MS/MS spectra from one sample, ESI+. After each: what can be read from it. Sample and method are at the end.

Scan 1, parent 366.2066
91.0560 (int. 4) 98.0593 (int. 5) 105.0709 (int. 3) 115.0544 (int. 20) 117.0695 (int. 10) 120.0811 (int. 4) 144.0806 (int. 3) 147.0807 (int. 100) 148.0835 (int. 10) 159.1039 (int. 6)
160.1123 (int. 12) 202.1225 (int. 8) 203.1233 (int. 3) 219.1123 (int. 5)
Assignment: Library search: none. No confident formula. By mass alone: 160.1123 C11H14N+, 117.0695 C9H9+, 115.0544 C9H7+. Retention time: 4.5 min.

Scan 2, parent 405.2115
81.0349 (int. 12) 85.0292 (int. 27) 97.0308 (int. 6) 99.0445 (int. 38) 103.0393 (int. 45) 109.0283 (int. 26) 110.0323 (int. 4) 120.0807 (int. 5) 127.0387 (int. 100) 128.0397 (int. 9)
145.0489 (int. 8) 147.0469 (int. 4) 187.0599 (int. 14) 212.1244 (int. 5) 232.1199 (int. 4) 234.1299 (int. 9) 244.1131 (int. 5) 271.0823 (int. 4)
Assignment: Ion formula probably C19H33O9+. Estimated probability 0.73. Retention time: 4.6 min.
Peak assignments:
  187.0599 C8H11O5+
  145.0489 C6H9O4+
  127.0387 C6H7O3+
  109.0283 C6H5O2+
  103.0393 C4H7O3+
  99.0445 C5H7O2+
  85.0292 C4H5O2+

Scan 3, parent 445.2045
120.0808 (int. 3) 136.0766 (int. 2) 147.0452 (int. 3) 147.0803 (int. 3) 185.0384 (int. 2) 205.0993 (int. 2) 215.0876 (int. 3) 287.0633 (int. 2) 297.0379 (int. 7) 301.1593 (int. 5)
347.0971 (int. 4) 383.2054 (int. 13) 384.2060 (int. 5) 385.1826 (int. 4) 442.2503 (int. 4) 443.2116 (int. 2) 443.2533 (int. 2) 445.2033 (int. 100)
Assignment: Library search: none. No confident formula. Losses from the precursor: C2H4O2 to 385.1826. By mass alone: 136.0766 C8H10NO+, 120.0808 C8H10N+. Retention time: 4.7 min.

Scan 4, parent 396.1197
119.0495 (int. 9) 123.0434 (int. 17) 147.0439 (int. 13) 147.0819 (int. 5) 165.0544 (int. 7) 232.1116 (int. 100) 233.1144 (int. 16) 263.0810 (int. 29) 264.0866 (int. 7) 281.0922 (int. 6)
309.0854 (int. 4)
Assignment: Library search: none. Formula candidates: C17H19FN3O7+, score 0.36; C15H23N3NaO6S+, score 0.12. Retention time: 4.7 min.

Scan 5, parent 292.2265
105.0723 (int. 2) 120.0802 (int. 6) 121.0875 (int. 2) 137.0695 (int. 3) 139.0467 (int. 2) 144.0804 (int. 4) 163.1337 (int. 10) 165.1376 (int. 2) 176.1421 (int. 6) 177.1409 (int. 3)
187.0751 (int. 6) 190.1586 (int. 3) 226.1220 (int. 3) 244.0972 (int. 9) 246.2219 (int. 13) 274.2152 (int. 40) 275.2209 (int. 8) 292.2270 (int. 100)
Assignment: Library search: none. No confident formula. Losses from the precursor: H2O to 274.2152, CH2O2 to 246.2219. By mass alone: 120.0802 C8H10N+. Retention time: 4.8 min.

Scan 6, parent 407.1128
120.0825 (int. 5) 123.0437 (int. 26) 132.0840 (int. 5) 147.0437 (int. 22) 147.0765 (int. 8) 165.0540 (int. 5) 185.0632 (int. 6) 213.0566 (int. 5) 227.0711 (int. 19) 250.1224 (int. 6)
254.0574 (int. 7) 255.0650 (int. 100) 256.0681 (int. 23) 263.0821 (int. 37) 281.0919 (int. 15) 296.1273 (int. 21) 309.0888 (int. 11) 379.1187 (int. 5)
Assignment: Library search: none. Formula candidates: C16H19N6O5S+, score 0.13. By mass alone: 147.0765 C5H11N2O3+. Retention time: 4.8 min.

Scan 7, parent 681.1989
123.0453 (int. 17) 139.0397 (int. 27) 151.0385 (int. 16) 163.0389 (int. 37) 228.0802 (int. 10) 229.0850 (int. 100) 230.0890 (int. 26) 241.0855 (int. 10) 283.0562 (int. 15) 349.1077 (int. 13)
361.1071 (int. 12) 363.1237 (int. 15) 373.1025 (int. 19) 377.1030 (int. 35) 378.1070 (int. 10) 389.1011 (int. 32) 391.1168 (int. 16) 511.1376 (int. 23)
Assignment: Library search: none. No confident formula. By mass alone: 139.0397 C7H7O3+. Retention time: 4.8 min.

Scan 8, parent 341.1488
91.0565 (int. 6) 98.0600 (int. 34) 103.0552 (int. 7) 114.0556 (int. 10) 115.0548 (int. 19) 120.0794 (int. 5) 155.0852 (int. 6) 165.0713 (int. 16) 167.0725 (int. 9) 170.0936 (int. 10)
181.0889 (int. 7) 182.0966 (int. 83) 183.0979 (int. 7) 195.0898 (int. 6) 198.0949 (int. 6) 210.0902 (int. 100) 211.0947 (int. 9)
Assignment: C19H21N2O4+; most likely C19H20N2O4 as [M+H]+. No structure assigned. Estimated probability 0.78. Retention time: 4.9 min.
Peak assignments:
  182.0966 C13H12N+
  155.0852 C12H11+
  115.0548 C9H7+
  114.0556 C5H8NO2+
  103.0552 C8H7+
  98.0600 C5H8NO+

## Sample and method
Source given for the study: food metagenome
Acquired on: maXis
Preparation in this study: Ethanol extraction of food samples; C18 reversed-phase UHPLC, Bruker maXis Impact QTOF, positive-mode data-dependent LC-MS/MS.
Study design: Grain, plant, animal-feed and complex food samples from the Global FoodOmics project were profiled by untargeted LC-MS/MS. The design is a survey of many different foods with no intervention.
Extract: ethanol
Food description: aztec chocolate dome
Method: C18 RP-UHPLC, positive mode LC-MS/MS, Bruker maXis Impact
Material: Milk_chocolate_candy_plain
Study: GFOP - Food - Plate22 grain complex
